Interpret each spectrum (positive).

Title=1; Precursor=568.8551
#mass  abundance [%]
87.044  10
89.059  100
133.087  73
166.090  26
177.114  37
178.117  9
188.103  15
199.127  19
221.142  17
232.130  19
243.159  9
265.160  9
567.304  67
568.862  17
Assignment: Low-mass fragments fit 89.059 C4H9O2+, 87.044 C4H7O2+. No confident formula. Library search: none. Eluted at 3.7 min.

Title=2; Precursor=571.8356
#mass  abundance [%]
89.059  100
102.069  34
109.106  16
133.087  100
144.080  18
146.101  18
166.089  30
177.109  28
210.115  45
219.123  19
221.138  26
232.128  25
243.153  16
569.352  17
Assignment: Low-mass fragments fit 133.087 C6H13O3+. No confident formula. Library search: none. Eluted at 3.7 min.

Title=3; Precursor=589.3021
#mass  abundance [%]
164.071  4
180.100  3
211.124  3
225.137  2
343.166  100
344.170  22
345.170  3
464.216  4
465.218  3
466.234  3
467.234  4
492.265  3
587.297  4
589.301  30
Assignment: [M+H]+ of C33H40N4O6; best candidate, uncertain: C=CC1=C(C)C(CC2=NC(=Cc3[nH]c(CC4NC(=O)C(C)=C4CC)c(C)c3CCC(=O)O)C(CCC(=O)O)=C2C)NC1=O. Confidence 0.61. Eluted at 3.9 min.
Fragment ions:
164.071: C9H10NO2+
343.166: C19H23N2O4+
464.216: C26H30N3O5+ (C7H11NO lost)
Chance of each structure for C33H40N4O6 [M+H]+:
C=CC1=C(C)C(CC2=NC(=Cc3[nH]c(CC4NC(=O)C(C)=C4CC)c(C)c3CCC(=O)O)C(CCC(=O)O)=C2C)NC1=O, p=61%
not listed, p=39%

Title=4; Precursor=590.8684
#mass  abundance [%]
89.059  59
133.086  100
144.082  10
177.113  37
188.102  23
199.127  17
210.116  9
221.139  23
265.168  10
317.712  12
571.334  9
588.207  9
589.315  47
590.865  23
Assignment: Low-mass fragments fit 144.082 C10H10N+, 89.059 C4H9O2+. No confident formula. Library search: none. Eluted at 3.8 min.

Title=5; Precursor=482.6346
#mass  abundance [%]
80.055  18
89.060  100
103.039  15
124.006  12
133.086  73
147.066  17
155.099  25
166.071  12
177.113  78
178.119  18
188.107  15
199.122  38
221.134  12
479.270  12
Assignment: Low-mass fragments fit 133.086 C6H13O3+, 103.039 C4H7O3+, 89.060 C4H9O2+. No confident formula. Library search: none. Eluted at 3.9 min.

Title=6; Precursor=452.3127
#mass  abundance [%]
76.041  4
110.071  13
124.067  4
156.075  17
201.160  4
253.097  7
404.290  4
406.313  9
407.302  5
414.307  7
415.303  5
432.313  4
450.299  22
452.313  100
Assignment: Tentative composition C24H42N3O5+. Eluted at 4.2 min.

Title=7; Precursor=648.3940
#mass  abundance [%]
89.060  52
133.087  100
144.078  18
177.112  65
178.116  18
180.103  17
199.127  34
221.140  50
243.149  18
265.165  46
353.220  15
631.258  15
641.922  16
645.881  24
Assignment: Tentative composition C32H58NO12+. Confidence 0.82. Eluted at 3.9 min.
Fragment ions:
89.060: C4H9O2+
133.087: C6H13O3+
177.112: C8H17O4+
180.103: C10H14NO2+
221.140: C10H21O5+
265.165: C12H25O6+
353.220: C19H31NO5+•

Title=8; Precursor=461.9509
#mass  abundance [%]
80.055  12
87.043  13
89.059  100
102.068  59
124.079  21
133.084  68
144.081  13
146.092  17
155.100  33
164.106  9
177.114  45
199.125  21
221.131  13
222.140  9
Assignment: Low-mass fragments fit 146.092 C5H12N3O2+, 144.081 C10H10N+, 89.059 C4H9O2+. No confident formula. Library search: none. Eluted at 3.9 min.

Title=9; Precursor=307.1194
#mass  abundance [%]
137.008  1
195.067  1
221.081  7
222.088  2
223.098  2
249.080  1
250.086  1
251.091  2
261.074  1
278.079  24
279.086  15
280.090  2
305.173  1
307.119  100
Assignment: Tentative composition C17H15N4O2+. Confidence 0.68. Eluted at 4.2 min.
Fragment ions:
221.081: C13H9N4+ (C4H6O2 lost)
223.098: C13H11N4+ (C4H4O2 lost)
250.086: C16H12NO2+ (CH3N3 lost)
278.079: C15H10N4O2+•
279.086: C15H11N4O2+ (C2H4 lost)
307.119: C17H15N4O2+ precursor

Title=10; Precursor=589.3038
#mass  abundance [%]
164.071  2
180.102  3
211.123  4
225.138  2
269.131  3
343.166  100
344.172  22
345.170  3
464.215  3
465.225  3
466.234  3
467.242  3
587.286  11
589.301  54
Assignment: [M+H]+ of C33H40N4O6; best candidate, uncertain: C=CC1=C(C)C(CC2=NC(=Cc3[nH]c(CC4NC(=O)C(C)=C4CC)c(C)c3CCC(=O)O)C(CCC(=O)O)=C2C)NC1=O. Likely class: Tetrapyrroles and derivatives. Confidence 0.59. Eluted at 3.9 min.
Fragment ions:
211.123: C14H15N2+
343.166: C19H23N2O4+
589.301: C33H41N4O6+ precursor
Chance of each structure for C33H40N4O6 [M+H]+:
C=CC1=C(C)C(CC2=NC(=Cc3[nH]c(CC4NC(=O)C(C)=C4CC)c(C)c3CCC(=O)O)C(CCC(=O)O)=C2C)NC1=O, p=59%
not listed, p=41%

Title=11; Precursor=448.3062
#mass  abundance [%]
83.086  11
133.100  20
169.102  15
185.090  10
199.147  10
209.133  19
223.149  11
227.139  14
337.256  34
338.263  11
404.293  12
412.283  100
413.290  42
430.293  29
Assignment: [M+H-H2O]+ of C26H43NO6, probably glycocholic acid, CC(CCC(=O)NCC(=O)O)C1CCC2C3C(O)CC4CC(O)CCC4(C)C3CC(O)C12C. Likely class: Steroids and steroid derivatives. Confidence 0.78. Eluted at 4.0 min.
Fragment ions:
83.086: C6H11+
133.100: C10H13+
169.102: C13H13+
199.147: C15H19+
209.133: C16H17+
223.149: C17H19+
404.293: C25H40O4+•
412.283: C26H38NO3+ (2 H2O lost)
413.290: C26H39NO3+•
430.293: C26H40NO4+ (H2O lost)
Chance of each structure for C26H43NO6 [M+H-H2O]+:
glycocholic acid, CC(CCC(=O)NCC(=O)O)C1CCC2C3C(O)CC4CC(O)CCC4(C)C3CC(O)C12C, p=78%
CC(CCC(=O)NCC(=O)O)C1CCC2C3(O)CCC4CC(O)CCC4(C)C3CC(O)C12C, p=5%
not listed, p=17%

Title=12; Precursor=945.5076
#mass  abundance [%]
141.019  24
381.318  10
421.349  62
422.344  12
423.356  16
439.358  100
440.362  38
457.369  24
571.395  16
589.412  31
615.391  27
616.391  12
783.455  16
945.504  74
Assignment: [M+H]+ of C47H76O19; a weak lead is CC1(C)CC2C3=CCC4C5(C)CCC(OC6OC(C(=O)O)C(O)C(O)C6OC6OC(CO)C(O)C(O)C6O)C(C)(CO)C5CCC4(C)C3(C)CCC2(C)C(O)C1OC1OCC(O)C(O)C1O or something close to it. Confidence 0.52. Eluted at 3.8 min.
Fragment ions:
141.019: C6H5O4+
421.349: C30H45O+
439.358: C30H47O2+
457.369: C30H49O3+
589.412: C35H57O7+
783.455: C41H67O14+ (C6H10O5 lost)
945.504: C47H77O19+ precursor
Chance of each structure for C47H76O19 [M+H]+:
Kudzusaponin SA2, CC1(C)CC2C3=CCC4C5(C)CCC(OC6OC(C(=O)O)C(O)C(O)C6OC6OC(CO)C(O)C(O)C6O)C(C)(CO)C5CCC4(C)C3(C)CCC2(C)C(OC2OCC(O)C(O)C2O)C1O, p=20%
CC1(C)CC2C3=CCC4C5(C)CCC(OC6OC(C(=O)O)C(O)C(O)C6OC6OC(CO)C(O)C(O)C6O)C(C)(CO)C5CCC4(C)C3(C)CCC2(C)C(O)C1OC1OCC(O)C(O)C1O, p=3%
not listed, p=77%

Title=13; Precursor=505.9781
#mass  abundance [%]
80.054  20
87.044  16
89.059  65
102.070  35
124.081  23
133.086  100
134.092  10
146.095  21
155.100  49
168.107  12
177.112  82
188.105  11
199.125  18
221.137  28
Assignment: Low-mass fragments fit 89.059 C4H9O2+, 87.044 C4H7O2+. No confident formula. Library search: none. Eluted at 4.0 min.

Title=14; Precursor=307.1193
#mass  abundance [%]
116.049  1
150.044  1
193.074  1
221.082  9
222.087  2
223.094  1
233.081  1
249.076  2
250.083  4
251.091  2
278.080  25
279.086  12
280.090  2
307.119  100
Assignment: Tentative composition C17H15N4O2+. Confidence 0.68. Eluted at 4.2 min.
Fragment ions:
116.049: C8H6N+ (C9H9N3O2 lost)
221.082: C13H9N4+ (C4H6O2 lost)
233.081: C14H9N4+ (C3H6O2 lost)
249.076: C14H9N4O+ (C3H6O lost)
251.091: C14H11N4O+ (C3H4O lost)
278.080: C15H10N4O2+•
279.086: C15H11N4O2+ (C2H4 lost)
307.119: C17H15N4O2+ precursor

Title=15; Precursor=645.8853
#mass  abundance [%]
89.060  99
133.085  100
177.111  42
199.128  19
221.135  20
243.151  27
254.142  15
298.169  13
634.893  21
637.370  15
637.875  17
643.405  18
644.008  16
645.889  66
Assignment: Low-mass fragments fit 89.060 C4H9O2+. No confident formula. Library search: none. Eluted at 3.8 min.

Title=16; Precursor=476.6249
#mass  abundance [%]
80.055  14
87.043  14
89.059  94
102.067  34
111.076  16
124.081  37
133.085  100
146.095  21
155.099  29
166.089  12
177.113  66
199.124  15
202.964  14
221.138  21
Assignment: Low-mass fragments fit 89.059 C4H9O2+, 87.043 C4H7O2+. No confident formula. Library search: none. Eluted at 3.9 min.

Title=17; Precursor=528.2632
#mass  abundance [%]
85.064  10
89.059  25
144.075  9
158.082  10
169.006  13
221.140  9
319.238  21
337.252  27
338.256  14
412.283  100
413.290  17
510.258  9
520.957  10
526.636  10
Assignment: Tentative composition C26H42NO8S+. This scan alone may not settle the call. Confidence 0.81. Eluted at 3.9 min.
Fragment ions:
85.064: C5H9O+
337.252: C24H33O+ (C2H9NO7S lost)
412.283: C23H40O6+•
413.290: C23H41O6+ (C3HNO2S lost)

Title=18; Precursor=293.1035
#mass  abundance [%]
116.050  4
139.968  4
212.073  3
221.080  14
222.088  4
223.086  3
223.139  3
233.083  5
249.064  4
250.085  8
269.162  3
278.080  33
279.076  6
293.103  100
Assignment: Tentative composition C16H13N4O2+. Confidence 0.59. Eluted at 3.8 min.
Fragment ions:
116.050: C8H6N+ (C8H7N3O2 lost)
249.064: C15H9N2O2+ (CH4N2 lost)
278.080: C15H10N4O2+•
293.103: C16H13N4O2+ precursor

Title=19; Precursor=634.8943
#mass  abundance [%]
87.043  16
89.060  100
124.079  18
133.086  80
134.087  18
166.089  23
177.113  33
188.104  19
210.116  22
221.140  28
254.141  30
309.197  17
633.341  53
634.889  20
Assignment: Low-mass fragments fit 133.086 C6H13O3+, 89.060 C4H9O2+, 87.043 C4H7O2+. No confident formula. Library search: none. Eluted at 3.8 min.

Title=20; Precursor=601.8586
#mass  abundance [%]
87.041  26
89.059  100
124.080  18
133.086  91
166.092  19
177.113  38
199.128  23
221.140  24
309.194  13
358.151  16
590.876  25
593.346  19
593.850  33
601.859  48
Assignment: Low-mass fragments fit 89.059 C4H9O2+. No confident formula. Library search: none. Eluted at 3.8 min.

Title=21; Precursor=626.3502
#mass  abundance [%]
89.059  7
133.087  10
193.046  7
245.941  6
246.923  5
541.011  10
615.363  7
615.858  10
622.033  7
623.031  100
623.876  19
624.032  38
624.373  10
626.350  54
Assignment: Tentative composition C30H53NNaO11+. This ion alone may not settle the call. Some main peaks are unassigned, so the spectrum may be mixed. Eluted at 3.8 min.

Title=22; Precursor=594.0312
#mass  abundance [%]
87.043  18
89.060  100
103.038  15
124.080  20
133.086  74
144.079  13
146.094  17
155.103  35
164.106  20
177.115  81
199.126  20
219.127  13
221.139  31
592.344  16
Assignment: Low-mass fragments fit 103.038 C4H7O3+, 89.060 C4H9O2+, 87.043 C4H7O2+. No confident formula. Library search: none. Eluted at 4.1 min.

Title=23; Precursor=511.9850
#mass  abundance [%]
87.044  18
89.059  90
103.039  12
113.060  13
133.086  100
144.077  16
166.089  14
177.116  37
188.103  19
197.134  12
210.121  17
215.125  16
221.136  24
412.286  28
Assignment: Low-mass fragments fit 103.039 C4H7O3+, 89.059 C4H9O2+, 87.044 C4H7O2+. No confident formula. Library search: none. Eluted at 4.0 min.

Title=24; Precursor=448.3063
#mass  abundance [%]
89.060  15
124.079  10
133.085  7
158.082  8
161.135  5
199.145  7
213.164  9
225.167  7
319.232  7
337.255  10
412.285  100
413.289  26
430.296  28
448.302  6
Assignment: Ion formula C26H42NO5+; adduct and structure open. This scan alone may not settle the call. Confidence 0.97. Eluted at 3.9 min.
Fragment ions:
213.164: C16H21+
412.285: C26H38NO3+ (2 H2O lost)
430.296: C26H40NO4+ (H2O lost)
448.302: C26H42NO5+ precursor

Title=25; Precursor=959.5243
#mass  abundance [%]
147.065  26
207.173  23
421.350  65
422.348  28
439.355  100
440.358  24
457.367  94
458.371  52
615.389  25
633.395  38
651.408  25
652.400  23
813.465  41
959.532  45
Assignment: [M+H]+ of C48H78O19; a weak lead is CC1OC(OC2C(OC3C(OC4CCC5(C)C(CCC6(C)C5CC=C5C7CC(C)(CO)CC(O)C7(C)CCC56C)C4(C)CO)OC(C(=O)O)C(O)C3O)OC(CO)C(O)C2O)C(O)C(O)C1O or something close to it. Confidence 0.51. Eluted at 4.1 min.
Fragment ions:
147.065: C6H11O4+
207.173: C14H23O+
421.350: C23H49O6+
439.355: C30H47O2+
457.367: C30H49O3+
615.389: C36H55O8+
651.408: C36H59O10+
813.465: C42H69O15+ (C6H10O4 lost)
959.532: C48H79O19+ precursor
Chance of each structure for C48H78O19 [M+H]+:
CC1OC(OC2C(OC3C(OC4CCC5(C)C(CCC6(C)C5CC=C5C7CC(C)(CO)CC(O)C7(C)CCC56C)C4(C)CO)OC(C(=O)O)C(O)C3O)OC(CO)C(O)C2O)C(O)C(O)C1O, p=21%
soyasaponin A3, CC1OC(OC2C(OC3C(OC4CCC5(C)C(CCC6(C)C5CC=C5C7CC(C)(C)C(O)C(O)C7(C)CCC56C)C4(C)CO)OC(C(=O)O)C(O)C3O)OC(CO)C(O)C2O)C(O)C(O)C1O, p=10%
CC1OC(OC2C(OC3C(C(=O)O)OC(OC4CCC5(C)C(CCC6(C)C5CC=C5C7CC(C)(CO)CC(O)C7(C)CCC56C)C4(C)CO)C(O)C3O)OC(CO)C(O)C2O)C(O)C(O)C1O, p=5%
not listed, p=64%

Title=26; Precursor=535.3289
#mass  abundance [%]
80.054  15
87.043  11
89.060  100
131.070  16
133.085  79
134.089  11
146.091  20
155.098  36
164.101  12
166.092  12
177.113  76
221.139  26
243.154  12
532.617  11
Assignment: Tentative composition C30H47O8+. This scan alone may not settle the call. Confidence 0.75. Eluted at 4.0 min.
Fragment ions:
87.043: C4H7O2+
131.070: C6H11O3+

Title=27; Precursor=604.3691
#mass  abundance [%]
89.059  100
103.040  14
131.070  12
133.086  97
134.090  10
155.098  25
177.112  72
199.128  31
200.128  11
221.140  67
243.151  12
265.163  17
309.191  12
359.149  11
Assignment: Tentative composition C30H54NO11+. This scan alone may not settle the call. Confidence 0.81. Eluted at 3.8 min.
Fragment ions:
89.059: C4H9O2+
103.040: C4H7O3+
131.070: C6H11O3+
133.086: C6H13O3+
177.112: C8H17O4+
200.128: C10H18NO3+
221.140: C13H19NO2+•
265.163: C12H25O6+
309.191: C14H29O7+

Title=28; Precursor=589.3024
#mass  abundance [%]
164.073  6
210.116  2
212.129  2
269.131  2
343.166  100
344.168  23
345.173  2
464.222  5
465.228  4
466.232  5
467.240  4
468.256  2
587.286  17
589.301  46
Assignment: [M+H]+ of C33H40N4O6; best candidate, uncertain: C=CC1=C(C)C(CC2=NC(=Cc3[nH]c(CC4NC(=O)C(C)=C4CC)c(C)c3CCC(=O)O)C(CCC(=O)O)=C2C)NC1=O. Confidence 0.59. Eluted at 3.9 min.
Fragment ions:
343.166: C19H23N2O4+
464.222: C31H30NO3+ (C2H11N3O3 lost)
465.228: C28H33O6+ (C5H8N4 lost)
466.232: C26H32N3O5+ (C7H9NO lost)
589.301: C33H41N4O6+ precursor
Chance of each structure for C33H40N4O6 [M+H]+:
C=CC1=C(C)C(CC2=NC(=Cc3[nH]c(CC4NC(=O)C(C)=C4CC)c(C)c3CCC(=O)O)C(CCC(=O)O)=C2C)NC1=O, p=59%
not listed, p=41%

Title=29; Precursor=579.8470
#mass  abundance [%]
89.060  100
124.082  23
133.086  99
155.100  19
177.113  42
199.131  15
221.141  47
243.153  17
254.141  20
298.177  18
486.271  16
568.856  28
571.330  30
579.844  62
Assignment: Low-mass fragments fit 133.086 C6H13O3+, 89.060 C4H9O2+. No confident formula. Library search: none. Eluted at 3.7 min.

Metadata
Organism or sample type: Homo sapiens
MS platform: maXis
Preparation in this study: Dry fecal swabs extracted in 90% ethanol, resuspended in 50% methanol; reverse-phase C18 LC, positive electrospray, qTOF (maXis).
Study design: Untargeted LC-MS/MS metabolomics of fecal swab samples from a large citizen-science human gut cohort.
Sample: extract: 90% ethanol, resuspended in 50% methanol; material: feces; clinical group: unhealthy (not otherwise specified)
Title: AmericanGut3K dataset
